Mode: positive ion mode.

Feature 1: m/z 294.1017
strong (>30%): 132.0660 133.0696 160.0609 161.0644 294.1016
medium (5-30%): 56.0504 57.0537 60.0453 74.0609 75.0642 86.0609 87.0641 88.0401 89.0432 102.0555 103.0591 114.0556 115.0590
Ion formula probably C10H17N2O8+. The selected precursor is its M+1 isotope peak. Confidence 0.86. Retention 53 s.

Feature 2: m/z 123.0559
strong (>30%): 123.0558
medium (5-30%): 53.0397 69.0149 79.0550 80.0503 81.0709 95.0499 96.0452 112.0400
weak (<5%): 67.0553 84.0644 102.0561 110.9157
Mass differences fit HCN to 96.0452, HNCO to 80.0503. Fragments: 96.0452 C5H6NO+, 80.0503 C5H6N+, 67.0553 C5H7+, 53.0397 C4H5+. The ion is C6H7N2O+. Retention 187 s.

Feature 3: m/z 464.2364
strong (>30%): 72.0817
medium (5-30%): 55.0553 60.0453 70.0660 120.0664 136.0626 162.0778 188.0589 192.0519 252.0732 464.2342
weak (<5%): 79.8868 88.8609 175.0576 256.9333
By mass alone: 136.0626 C5H6N5+, 72.0817 C4H10N+, 70.0660 C4H8N+, 60.0453 C2H6NO+, 55.0553 C4H7+. Formula candidates: C18H34N5O9+ (82% of fragment height). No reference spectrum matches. Retention 257 s.

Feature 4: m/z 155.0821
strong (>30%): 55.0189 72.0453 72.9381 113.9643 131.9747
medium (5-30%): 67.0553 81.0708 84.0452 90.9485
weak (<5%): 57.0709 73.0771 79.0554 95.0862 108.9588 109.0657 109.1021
Main product ions: 84.0452 C4H6NO+, 81.0708 C6H9+, 72.0453 C3H6NO+, 67.0553 C5H7+, 55.0189 C3H3O+. Likely N-N--Methylenebisacrylamide, C=CC(=O)NCNC(=O)C=C (C7H10N2O2, [M+H]+). Some main peaks are unassigned, so the spectrum may be mixed. Retention 276 s.

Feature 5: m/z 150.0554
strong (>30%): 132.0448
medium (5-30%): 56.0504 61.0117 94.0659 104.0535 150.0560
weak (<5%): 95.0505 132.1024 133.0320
Mass differences fit H2O to 132.0448. Fragments: 132.0448 C8H6NO+, 94.0659 C6H8N+. Tentatively 3H-indole-2,3-diol, OC1=Nc2ccccc2C1O (C8H7NO2, [M+H]+). Confidence 0.54. Retention 294 s.
Structure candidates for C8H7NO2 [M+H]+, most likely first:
3H-indole-2,3-diol, OC1=Nc2ccccc2C1O (54%)
2-formylphenylformamide, O=CNc1ccccc1C=O (5%)
not listed (41%)

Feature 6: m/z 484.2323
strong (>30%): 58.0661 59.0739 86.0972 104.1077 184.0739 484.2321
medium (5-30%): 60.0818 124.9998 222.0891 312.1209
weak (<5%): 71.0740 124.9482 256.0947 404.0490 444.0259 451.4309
Peaks explained: 184.0739 C5H15NO4P+, 104.1077 C5H14NO+, 86.0972 C5H12N+. Likely formula C20H38NO10P ([M+H]+, ion C20H39NO10P+). Confidence 0.92. Retention 314 s.
Structure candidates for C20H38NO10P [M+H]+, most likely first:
CCCCCC(=O)OCC(COP(=O)([O-])OCC[N+](C)(C)C)OC(=O)CCCCC(=O)O (in silico) (4%)
CCCCCCC(=O)OCC(COP(=O)([O-])OCC[N+](C)(C)C)OC(=O)CCCC(=O)O (in silico) (4%)
CCCCCC(=O)OC(COC(=O)CCCCC(=O)O)COP(=O)([O-])OCC[N+](C)(C)C (in silico) (3%)
not listed (89%)

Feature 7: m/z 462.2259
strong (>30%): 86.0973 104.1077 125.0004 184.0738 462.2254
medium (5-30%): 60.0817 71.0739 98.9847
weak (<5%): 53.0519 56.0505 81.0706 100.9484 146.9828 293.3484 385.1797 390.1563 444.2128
Ion formula probably C19H38NNaO8P+. This ion alone may not settle the call. Confidence 0.67. Retention 325 s.

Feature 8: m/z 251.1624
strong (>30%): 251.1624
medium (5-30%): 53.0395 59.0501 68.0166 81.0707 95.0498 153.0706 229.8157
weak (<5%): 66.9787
Fragments: 95.0498 C6H7O+, 81.0707 C6H9+, 66.9787 CNaO2+, 59.0501 C3H7O+, 53.0395 C4H5+. Ion formula probably C13H24NaO3+. Confidence 0.60. Retention 344 s.
Structure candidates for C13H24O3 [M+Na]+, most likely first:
7-methoxydodec-4(E)-enoic acid, CCCCCC(CC=CCCC(=O)O)OC (22%)
not listed (78%)

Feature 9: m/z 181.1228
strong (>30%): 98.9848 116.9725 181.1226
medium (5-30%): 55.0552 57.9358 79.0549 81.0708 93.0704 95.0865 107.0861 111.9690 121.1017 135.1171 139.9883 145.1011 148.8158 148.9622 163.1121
Mass differences fit H2O to 163.1121, 2 H2O to 145.1011, CH2O2 to 135.1171, C2H4O2 to 121.1017. Peaks explained: 163.1121 C11H15O+, 135.1171 C10H15+, 107.0861 C8H11+, 93.0704 C7H9+. The ion is C11H17O2+. Possibly formed in the source. Retention 441 s.

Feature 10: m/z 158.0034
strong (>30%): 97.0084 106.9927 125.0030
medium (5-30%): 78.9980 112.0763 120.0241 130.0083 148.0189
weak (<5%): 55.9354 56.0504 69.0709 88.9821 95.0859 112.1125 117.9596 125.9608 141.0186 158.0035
Mass differences fit CO to 130.0083. Formula: undetermined. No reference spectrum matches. Retention 538 s.

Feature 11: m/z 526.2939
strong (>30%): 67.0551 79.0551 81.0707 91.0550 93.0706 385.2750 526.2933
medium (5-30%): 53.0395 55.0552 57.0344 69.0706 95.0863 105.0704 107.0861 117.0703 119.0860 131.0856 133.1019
Mass differences fit C2H8NO4P to 385.2750. Assigned ions: 93.0706 C7H9+, 91.0550 C7H7+, 79.0551 C6H7+, 67.0551 C5H7+. The ion is C27H45NO7P+. Likely class: Glycerophospholipids. Confidence 1.00. Retention 576 s.

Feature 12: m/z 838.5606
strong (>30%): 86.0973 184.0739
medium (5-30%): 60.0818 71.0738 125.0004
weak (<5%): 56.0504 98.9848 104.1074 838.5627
Ion formula probably C44H82NNaO10P+. This ion alone may not settle the call. Confidence 0.62. Retention 811 s.

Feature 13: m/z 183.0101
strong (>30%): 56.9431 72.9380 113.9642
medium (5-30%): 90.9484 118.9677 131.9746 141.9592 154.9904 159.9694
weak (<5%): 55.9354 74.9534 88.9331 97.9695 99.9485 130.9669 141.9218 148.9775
Likely inorganic or metal-containing ion. Confidence 0.80. Retention 945 s.

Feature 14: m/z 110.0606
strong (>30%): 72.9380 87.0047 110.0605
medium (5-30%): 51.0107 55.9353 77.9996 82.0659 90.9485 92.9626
Mass differences fit CO to 82.0659. Ion formula probably C6H8NO+. This spectrum alone may not be enough to confirm it. Some main peaks are unassigned, so the spectrum may be mixed. Retention 1020 s.

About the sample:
Organism or sample type: Mus musculus domesticus
Instrument: Q Exactive
Material: serum
Project: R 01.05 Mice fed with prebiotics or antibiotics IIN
